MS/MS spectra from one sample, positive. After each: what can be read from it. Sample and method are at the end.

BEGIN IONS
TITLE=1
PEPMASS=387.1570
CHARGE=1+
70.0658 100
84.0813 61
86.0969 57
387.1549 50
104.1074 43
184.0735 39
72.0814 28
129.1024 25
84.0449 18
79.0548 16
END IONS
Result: Tentative formulas, best first: C20H24ClN4O2+ 0.36. Fragments with one fitting formula: 104.1074 C5H14NO+, 86.0969 C5H12N+, 84.0813 C5H10N+, 84.0449 C4H6NO+, 79.0548 C6H7+, 72.0814 C4H10N+, 70.0658 C4H8N+. Commonly read as 104.1074 (choline), 84.0813 (lysine or pipecolate immonium), 84.0449 (glutamate or glutamine fragment), though other structures fit. RT = 2.2 min

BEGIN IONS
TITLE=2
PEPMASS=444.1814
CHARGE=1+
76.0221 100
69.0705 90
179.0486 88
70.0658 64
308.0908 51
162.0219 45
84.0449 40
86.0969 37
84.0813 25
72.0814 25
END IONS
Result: Ion C19H30N3O7S+, likely [M+H]+ of C19H29N3O7S; structure open. Estimated probability 0.82. RT = 2.2 min.
Chance of each structure for C19H29N3O7S [M+H]+: 0.20 CCCCC=CC=CC(=O)NC(CCC(=O)NC(CS)C(=O)NCC(=O)O)C(=O)O (in silico); 0.80 other
Peaks: m/z 69.0705 C5H9+; m/z 70.0658 C4H8N+; m/z 72.0814 C4H10N+; m/z 76.0221 C2H6NS+; m/z 84.0449 C4H6NO+; m/z 84.0813 C5H10N+; m/z 86.0969 C5H12N+; m/z 162.0219 C5H8NO3S+; m/z 179.0486 C5H11N2O3S+; m/z 308.0908 C10H18N3O6S+

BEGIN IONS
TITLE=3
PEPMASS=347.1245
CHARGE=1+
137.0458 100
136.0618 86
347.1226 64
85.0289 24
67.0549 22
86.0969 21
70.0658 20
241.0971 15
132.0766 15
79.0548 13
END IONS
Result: Fragments with one fitting formula: 86.0969 C5H12N+, 85.0289 C4H5O2+, 79.0548 C6H7+, 70.0658 C4H8N+, 67.0549 C5H7+. Commonly read as 70.0658 (proline immonium), though other structures fit. RT = 2.2 min

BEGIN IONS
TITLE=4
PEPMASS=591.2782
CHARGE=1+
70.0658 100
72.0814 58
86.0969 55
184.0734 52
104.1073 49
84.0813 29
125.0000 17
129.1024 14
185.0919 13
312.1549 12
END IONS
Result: Fragments with one fitting formula: 104.1073 C5H14NO+, 86.0969 C5H12N+, 84.0813 C5H10N+, 72.0814 C4H10N+, 70.0658 C4H8N+. Commonly read as 104.1073 (choline), 84.0813 (lysine or pipecolate immonium), 70.0658 (proline immonium), though other structures fit. RT = 2.2 min

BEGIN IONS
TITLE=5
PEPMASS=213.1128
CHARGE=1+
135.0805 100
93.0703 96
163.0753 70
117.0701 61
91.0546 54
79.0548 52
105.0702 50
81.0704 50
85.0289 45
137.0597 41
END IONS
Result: Neutral losses: C5H8O4 to 81.0704. Fragments with one fitting formula: 105.0702 C8H9+, 93.0703 C7H9+, 91.0546 C7H7+, 85.0289 C4H5O2+, 81.0704 C6H9+, 79.0548 C6H7+. Commonly read as 91.0546 (benzyl or tropylium), though other structures fit. RT = 2.2 min

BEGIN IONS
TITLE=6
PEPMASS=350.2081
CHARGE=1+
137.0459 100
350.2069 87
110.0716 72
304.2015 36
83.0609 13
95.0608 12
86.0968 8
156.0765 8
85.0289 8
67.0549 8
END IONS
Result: Fragments with one fitting formula: 156.0765 C6H10N3O2+, 110.0716 C5H8N3+, 95.0608 C5H7N2+, 86.0968 C5H12N+, 85.0289 C4H5O2+, 83.0609 C4H7N2+, 67.0549 C5H7+. Commonly read as 110.0716 (histidine immonium), though other structures fit. RT = 2.2 min

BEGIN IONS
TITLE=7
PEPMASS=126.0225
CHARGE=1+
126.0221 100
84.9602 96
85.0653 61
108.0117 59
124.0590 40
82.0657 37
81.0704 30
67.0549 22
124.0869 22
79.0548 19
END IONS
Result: Ion formula C2H8NO3S+; adduct and structure open. Some main peaks are unassigned, so the spectrum may be mixed. RT = 2.2 min

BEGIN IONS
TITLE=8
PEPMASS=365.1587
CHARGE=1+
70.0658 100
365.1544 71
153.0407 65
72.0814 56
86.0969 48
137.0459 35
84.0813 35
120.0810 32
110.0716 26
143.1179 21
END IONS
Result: Fragments with one fitting formula: 120.0810 C8H10N+, 110.0716 C5H8N3+, 86.0969 C5H12N+, 84.0813 C5H10N+, 72.0814 C4H10N+, 70.0658 C4H8N+. Commonly read as 120.0810 (phenylalanine immonium), 110.0716 (histidine immonium), 84.0813 (lysine or pipecolate immonium), though other structures fit. RT = 2.2 min

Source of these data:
Species: Mus musculus
MS platform: Q Exactive
Study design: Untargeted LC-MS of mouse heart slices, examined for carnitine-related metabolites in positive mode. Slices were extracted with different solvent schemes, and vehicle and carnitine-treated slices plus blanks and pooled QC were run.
Extract: methanol-water (1:1)
Latitude and longitude as deposited: 35.19 N, 97.44 W
Material: heart slices
Method: C8 column, positive mode, Q Exactive
Data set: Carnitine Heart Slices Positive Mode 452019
